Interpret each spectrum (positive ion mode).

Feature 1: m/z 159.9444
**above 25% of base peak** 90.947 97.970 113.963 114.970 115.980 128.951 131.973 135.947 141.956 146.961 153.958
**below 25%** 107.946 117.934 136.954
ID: Reads as inorganic or metal-containing ion. RT 901 s.

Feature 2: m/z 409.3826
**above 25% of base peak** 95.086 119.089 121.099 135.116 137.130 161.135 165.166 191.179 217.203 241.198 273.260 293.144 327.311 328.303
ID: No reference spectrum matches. Formula: undetermined. Low-mass fragments fit 95.086 C7H11+. RT 759 s.

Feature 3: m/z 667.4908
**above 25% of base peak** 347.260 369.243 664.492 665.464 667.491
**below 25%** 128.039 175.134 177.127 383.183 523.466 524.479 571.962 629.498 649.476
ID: Ion formula probably C40H68NaO6+. Another ion of the same compound would help confirm this. RT 772 s.

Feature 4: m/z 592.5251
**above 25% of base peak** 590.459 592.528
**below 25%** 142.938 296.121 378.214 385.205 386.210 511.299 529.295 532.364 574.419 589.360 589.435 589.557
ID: Ion formula probably C35H71NNaO4+. Another ion of the same compound would help confirm this. RT 809 s.

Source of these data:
Organism or sample type: Mus musculus
MS platform: maXis
Sample metadata: material: feces; treatment: normal chow diet; method: reverse phase C18, ESI positive, maXis Impact HD; antibiotics: none; strain: FVB; health: no IgA; extract: ethanol-water (9:1); time: 4 months
Data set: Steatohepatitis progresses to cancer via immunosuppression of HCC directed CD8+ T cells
